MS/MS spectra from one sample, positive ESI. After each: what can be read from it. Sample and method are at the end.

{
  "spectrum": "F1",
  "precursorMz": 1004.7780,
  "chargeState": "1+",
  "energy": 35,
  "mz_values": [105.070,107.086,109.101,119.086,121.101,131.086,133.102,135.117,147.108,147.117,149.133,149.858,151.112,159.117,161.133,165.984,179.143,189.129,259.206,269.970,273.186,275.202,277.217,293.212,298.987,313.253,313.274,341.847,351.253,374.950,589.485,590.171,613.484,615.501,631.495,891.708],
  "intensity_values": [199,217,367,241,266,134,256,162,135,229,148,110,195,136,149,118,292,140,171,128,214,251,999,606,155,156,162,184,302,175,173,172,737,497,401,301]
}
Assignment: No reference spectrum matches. No confident formula. Small ions: 161.133 C12H17+, 159.117 C12H15+, 151.112 C10H15O+, 149.133 C11H17+, 147.117 C11H15+, 133.102 C10H13+, 131.086 C10H11+, 119.086 C9H11+, 109.101 C8H13+, 107.086 C8H11+, 105.070 C8H9+. Retention time: 5.5 min.

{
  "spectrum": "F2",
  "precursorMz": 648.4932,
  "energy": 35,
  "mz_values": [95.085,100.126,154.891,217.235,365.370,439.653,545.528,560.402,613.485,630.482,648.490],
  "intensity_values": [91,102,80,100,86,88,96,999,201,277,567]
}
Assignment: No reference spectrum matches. No confident formula. Neutral losses: H2O to 630.482. Small ions: 95.085 C7H11+. Retention time: 5.4 min.

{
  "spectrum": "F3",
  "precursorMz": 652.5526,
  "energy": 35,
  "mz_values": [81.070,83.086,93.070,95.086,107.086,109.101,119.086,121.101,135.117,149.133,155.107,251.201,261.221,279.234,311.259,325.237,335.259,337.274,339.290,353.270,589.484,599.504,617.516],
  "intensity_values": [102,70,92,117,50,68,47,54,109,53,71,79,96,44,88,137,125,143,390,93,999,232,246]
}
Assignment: Ion formula probably C39H74NO6+. Retention time: 5.4 min.
Peaks: 81.070: C6H9+; 83.086: C6H11+; 93.070: C7H9+; 95.086: C7H11+; 107.086: C8H11+; 109.101: C8H13+; 119.086: C9H11+; 149.133: C11H17+; 155.107: C9H15O2+; 251.201: C16H27O2+; 261.221: C18H29O+; 311.259: C19H35O3+; 325.237: C19H33O4+; 335.259: C21H35O3+; 337.274: C21H37O3+; 339.290: C21H39O3+; 353.270: C21H37O4+; 589.484: C37H65O5+; 599.504: C39H67O4+; 617.516: C39H69O5+

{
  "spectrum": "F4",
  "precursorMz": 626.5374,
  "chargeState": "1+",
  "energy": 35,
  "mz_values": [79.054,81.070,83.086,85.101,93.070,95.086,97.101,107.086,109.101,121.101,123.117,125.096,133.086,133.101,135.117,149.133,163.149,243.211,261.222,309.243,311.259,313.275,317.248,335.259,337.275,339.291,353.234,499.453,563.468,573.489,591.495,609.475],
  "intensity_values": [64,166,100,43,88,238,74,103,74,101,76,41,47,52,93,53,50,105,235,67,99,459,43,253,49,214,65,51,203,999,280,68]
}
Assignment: Ion C37H72NO6+, likely [M+NH4]+ of C37H68O6; structure open. Estimated probability 0.96. Retention time: 5.4 min.
Peaks: 79.054: C6H7+; 81.070: C6H9+; 83.086: C6H11+; 85.101: C6H13+; 93.070: C7H9+; 95.086: C7H11+; 97.101: C7H13+; 107.086: C8H11+; 109.101: C8H13+; 123.117: C9H15+; 125.096: C8H13O+; 133.101: C10H13+; 149.133: C11H17+; 163.149: C12H19+; 243.211: C18H27+; 261.222: C18H29O+; 309.243: C19H33O3+; 311.259: C19H35O3+; 313.275: C19H37O3+; 317.248: C21H33O2+; 335.259: C21H35O3+; 337.275: C21H37O3+; 339.291: C21H39O3+; 499.453: C34H59O2+; 563.468: C35H63O5+; 573.489: C37H65O4+

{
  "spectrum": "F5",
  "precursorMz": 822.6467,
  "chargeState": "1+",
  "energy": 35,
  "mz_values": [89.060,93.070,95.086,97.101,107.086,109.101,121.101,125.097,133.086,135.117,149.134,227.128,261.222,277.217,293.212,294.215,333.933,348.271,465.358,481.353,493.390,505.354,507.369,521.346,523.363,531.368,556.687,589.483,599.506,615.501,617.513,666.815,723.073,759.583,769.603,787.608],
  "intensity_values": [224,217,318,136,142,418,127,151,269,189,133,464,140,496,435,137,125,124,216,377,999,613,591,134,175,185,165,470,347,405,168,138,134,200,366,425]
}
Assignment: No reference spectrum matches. No confident formula. Neutral losses: H2O + NH3 to 787.608. Small ions: 133.086 C6H13O3+, 125.097 C8H13O+, 109.101 C8H13+, 107.086 C8H11+, 97.101 C7H13+, 95.086 C7H11+, 93.070 C7H9+, 89.060 C4H9O2+. Often a marker: 133.086 (polyethylene glycol unit), 89.060 (polyethylene glycol unit); isomers are possible. Retention time: 5.4 min.

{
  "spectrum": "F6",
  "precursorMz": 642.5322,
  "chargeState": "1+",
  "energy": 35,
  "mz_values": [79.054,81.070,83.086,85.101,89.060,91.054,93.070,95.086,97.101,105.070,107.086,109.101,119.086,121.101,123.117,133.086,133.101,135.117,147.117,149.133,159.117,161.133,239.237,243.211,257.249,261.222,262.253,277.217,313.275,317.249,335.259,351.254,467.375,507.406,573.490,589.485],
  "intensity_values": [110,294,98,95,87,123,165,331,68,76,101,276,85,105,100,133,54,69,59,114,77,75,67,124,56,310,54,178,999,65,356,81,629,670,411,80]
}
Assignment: Ion formula probably C37H72NO7+. Estimated probability 0.76. Retention time: 5.4 min.
Peaks: 79.054: C6H7+; 81.070: C6H9+; 83.086: C6H11+; 85.101: C6H13+; 91.054: C7H7+; 93.070: C7H9+; 95.086: C7H11+; 97.101: C7H13+; 105.070: C8H9+; 107.086: C8H11+; 109.101: C8H13+; 119.086: C9H11+; 123.117: C9H15+; 133.101: C10H13+; 147.117: C11H15+; 149.133: C11H17+; 159.117: C12H15+; 161.133: C12H17+; 239.237: C16H31O+; 243.211: C18H27+; 261.222: C18H29O+; 262.253: C18H32N+; 277.217: C18H29O2+; 313.275: C19H37O3+; 317.249: C21H33O2+; 335.259: C21H35O3+; 351.254: C21H35O4+; 467.375: C28H51O5+; 589.485: C37H65O5+

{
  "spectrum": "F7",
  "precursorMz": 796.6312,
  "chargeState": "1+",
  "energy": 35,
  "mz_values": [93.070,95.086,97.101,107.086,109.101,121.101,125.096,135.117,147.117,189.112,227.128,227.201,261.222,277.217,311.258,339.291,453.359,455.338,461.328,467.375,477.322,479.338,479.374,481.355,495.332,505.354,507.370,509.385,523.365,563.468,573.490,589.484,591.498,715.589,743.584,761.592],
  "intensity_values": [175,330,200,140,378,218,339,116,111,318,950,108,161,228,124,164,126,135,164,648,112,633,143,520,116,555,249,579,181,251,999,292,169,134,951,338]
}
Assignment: Ion formula probably C46H86NO9+. Retention time: 5.4 min.
Peaks: 93.070: C7H9+; 95.086: C7H11+; 97.101: C7H13+; 107.086: C8H11+; 109.101: C8H13+; 125.096: C8H13O+; 147.117: C11H15+; 189.112: C9H17O4+; 227.128: C12H19O4+; 227.201: C14H27O2+; 261.222: C18H29O+; 277.217: C18H29O2+; 311.258: C19H35O3+; 339.291: C21H39O3+; 453.359: C27H49O5+; 455.338: C26H47O6+; 467.375: C28H51O5+; 479.338: C28H47O6+; 479.374: C29H51O5+; 481.355: C28H49O6+; 495.332: C28H47O7+; 507.370: C30H51O6+; 509.385: C30H53O6+; 523.365: C30H51O7+; 563.468: C35H63O5+; 573.490: C37H65O4+; 589.484: C37H65O5+; 591.498: C37H67O5+; 715.589: C45H79O6+; 743.584: C46H79O7+; 761.592: C46H81O8+

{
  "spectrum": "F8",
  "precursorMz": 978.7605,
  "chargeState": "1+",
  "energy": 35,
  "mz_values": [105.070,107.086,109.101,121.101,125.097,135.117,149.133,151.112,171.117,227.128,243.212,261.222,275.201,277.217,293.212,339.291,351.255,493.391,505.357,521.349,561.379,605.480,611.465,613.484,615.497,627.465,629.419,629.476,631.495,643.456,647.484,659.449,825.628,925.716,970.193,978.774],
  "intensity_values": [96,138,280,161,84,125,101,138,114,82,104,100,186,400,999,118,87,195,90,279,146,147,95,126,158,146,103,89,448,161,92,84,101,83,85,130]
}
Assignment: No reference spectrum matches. No confident formula. Small ions: 171.117 C13H15+, 151.112 C10H15O+, 149.133 C11H17+, 125.097 C8H13O+, 109.101 C8H13+, 107.086 C8H11+, 105.070 C8H9+. Retention time: 5.4 min.

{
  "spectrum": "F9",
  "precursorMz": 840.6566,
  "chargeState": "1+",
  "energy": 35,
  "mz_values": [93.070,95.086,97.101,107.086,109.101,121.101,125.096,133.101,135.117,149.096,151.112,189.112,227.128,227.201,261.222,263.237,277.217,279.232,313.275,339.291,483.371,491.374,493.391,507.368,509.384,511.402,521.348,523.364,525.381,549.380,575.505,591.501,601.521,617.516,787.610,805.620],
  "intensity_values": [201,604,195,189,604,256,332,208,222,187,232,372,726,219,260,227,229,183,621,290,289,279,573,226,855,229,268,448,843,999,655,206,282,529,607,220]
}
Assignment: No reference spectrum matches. No confident formula. Neutral losses: H2O + NH3 to 805.620. Small ions: 151.112 C10H15O+, 149.096 C10H13O+, 133.101 C10H13+, 125.096 C8H13O+, 109.101 C8H13+, 107.086 C8H11+, 97.101 C7H13+, 95.086 C7H11+, 93.070 C7H9+. Retention time: 5.4 min.

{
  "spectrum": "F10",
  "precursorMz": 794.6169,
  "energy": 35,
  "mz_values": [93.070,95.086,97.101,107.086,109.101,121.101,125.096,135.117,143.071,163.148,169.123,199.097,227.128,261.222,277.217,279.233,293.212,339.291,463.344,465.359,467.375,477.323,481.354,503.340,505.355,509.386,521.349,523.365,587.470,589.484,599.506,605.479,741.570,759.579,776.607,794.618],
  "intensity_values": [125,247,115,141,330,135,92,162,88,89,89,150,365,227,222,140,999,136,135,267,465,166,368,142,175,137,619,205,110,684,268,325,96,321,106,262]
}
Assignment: Ion formula probably C46H84NO9+. Retention time: 5.4 min.
Peaks: 93.070: C7H9+; 95.086: C7H11+; 97.101: C7H13+; 107.086: C8H11+; 109.101: C8H13+; 125.096: C8H13O+; 143.071: C7H11O3+; 163.148: C12H19+; 169.123: C10H17O2+; 199.097: C10H15O4+; 227.128: C12H19O4+; 261.222: C18H29O+; 277.217: C18H29O2+; 279.233: C18H31O2+; 293.212: C18H29O3+; 339.291: C21H39O3+; 463.344: C28H47O5+; 465.359: C28H49O5+; 467.375: C28H51O5+; 477.323: C28H45O6+; 481.354: C28H49O6+; 505.355: C30H49O6+; 509.386: C30H53O6+; 521.349: C30H49O7+; 523.365: C30H51O7+; 587.470: C37H63O5+; 589.484: C37H65O5+; 599.506: C39H67O4+; 605.479: C37H65O6+; 741.570: C46H77O7+; 759.579: C46H79O8+; 776.607: C46H82NO8+; 794.618: precursor

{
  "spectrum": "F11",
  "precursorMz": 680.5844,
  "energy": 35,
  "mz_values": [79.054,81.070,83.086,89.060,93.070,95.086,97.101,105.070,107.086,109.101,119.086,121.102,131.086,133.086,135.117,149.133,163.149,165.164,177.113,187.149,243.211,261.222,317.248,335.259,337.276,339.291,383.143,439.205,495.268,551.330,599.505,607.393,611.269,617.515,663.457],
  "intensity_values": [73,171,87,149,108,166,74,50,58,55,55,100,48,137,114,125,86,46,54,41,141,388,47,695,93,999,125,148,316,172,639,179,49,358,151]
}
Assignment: Ion C41H78NO6+, likely [M+NH4]+ of C41H74O6; structure open. Estimated probability 0.80. Retention time: 5.5 min.
Peaks: 79.054: C6H7+; 81.070: C6H9+; 83.086: C6H11+; 93.070: C7H9+; 95.086: C7H11+; 97.101: C7H13+; 105.070: C8H9+; 107.086: C8H11+; 109.101: C8H13+; 119.086: C9H11+; 131.086: C10H11+; 149.133: C11H17+; 163.149: C12H19+; 165.164: C12H21+; 243.211: C18H27+; 261.222: C18H29O+; 317.248: C21H33O2+; 335.259: C21H35O3+; 339.291: C21H39O3+; 599.505: C39H67O4+; 617.515: C39H69O5+

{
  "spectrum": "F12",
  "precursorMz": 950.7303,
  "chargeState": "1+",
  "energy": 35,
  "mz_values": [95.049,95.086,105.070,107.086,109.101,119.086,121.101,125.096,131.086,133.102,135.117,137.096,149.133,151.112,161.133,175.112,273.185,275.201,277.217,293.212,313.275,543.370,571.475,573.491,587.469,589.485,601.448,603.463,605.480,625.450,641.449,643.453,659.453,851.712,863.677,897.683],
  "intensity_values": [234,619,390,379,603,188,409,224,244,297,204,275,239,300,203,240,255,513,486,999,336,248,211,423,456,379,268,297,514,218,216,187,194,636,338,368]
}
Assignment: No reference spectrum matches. No confident formula. Small ions: 161.133 C12H17+, 151.112 C10H15O+, 149.133 C11H17+, 137.096 C9H13O+, 133.102 C10H13+, 131.086 C10H11+, 125.096 C8H13O+, 119.086 C9H11+, 109.101 C8H13+, 107.086 C8H11+, 105.070 C8H9+, 95.086 C7H11+, 95.049 C6H7O+. Retention time: 5.5 min.

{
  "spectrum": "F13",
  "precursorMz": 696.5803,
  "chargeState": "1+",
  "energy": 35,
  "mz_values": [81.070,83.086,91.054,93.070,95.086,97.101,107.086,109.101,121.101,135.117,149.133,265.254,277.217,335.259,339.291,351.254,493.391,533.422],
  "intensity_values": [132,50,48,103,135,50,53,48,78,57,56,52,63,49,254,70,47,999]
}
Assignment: Ion formula probably C41H78NO7+. This scan alone may not settle the call. Some main peaks are unassigned, so the spectrum may be mixed. Retention time: 5.4 min.

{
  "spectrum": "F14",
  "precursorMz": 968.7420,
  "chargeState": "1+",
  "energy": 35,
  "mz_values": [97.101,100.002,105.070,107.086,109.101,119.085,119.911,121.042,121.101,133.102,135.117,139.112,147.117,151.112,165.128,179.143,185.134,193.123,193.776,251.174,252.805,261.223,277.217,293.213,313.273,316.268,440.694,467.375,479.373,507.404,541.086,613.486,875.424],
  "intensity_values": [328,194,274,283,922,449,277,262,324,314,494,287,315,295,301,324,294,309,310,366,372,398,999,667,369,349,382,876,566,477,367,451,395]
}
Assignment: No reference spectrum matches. No confident formula. Small ions: 165.128 C11H17O+, 151.112 C10H15O+, 147.117 C11H15+, 133.102 C10H13+, 119.085 C9H11+, 109.101 C8H13+, 107.086 C8H11+, 105.070 C8H9+, 97.101 C7H13+. Retention time: 5.4 min.

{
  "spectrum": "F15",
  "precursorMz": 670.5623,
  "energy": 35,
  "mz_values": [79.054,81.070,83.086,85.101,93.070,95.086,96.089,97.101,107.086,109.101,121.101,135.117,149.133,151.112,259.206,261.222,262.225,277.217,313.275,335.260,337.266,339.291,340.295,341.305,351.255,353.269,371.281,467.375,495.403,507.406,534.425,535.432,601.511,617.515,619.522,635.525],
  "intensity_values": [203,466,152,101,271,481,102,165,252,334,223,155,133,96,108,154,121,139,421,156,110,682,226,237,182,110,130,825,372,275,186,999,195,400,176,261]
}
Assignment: Ion formula probably C39H76NO7+. This scan alone may not settle the call. Estimated probability 0.86. Retention time: 5.5 min.
Peaks: 79.054: C6H7+; 81.070: C6H9+; 83.086: C6H11+; 85.101: C6H13+; 93.070: C7H9+; 95.086: C7H11+; 97.101: C7H13+; 107.086: C8H11+; 109.101: C8H13+; 149.133: C11H17+; 151.112: C10H15O+; 259.206: C18H27O+; 261.222: C18H29O+; 277.217: C18H29O2+; 313.275: C19H37O3+; 335.260: C21H35O3+; 339.291: C21H39O3+; 341.305: C21H41O3+; 351.255: C21H35O4+; 353.269: C21H37O4+; 371.281: C21H39O5+; 467.375: C28H51O5+; 495.403: C30H55O5+; 617.515: C39H69O5+; 635.525: C39H71O6+

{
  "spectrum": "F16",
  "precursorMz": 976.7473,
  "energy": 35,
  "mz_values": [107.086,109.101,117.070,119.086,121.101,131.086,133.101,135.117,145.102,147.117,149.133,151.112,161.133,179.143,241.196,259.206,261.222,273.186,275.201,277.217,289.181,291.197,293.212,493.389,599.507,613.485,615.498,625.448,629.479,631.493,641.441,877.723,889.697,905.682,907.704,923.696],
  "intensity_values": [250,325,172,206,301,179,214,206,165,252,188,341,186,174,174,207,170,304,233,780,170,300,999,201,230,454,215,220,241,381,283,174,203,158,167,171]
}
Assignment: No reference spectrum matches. No confident formula. Small ions: 161.133 C12H17+, 151.112 C10H15O+, 149.133 C11H17+, 147.117 C11H15+, 145.102 C11H13+, 133.101 C10H13+, 131.086 C10H11+, 119.086 C9H11+, 117.070 C9H9+, 109.101 C8H13+, 107.086 C8H11+. Retention time: 5.5 min.

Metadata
Organism or sample type: Homo sapiens
Instrument: Obitrap ID-X Tribrid
Study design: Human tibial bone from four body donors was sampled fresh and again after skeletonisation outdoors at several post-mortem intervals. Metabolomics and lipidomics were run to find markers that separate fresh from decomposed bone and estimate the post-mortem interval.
Sample: method: reversed-phase C18, positive ESI, lipidomics; time: 2-10 days (fresh, pre-placement); material: tibial bone; decomposition stage: Fresh; clinical group: deceased body donor
Dataset: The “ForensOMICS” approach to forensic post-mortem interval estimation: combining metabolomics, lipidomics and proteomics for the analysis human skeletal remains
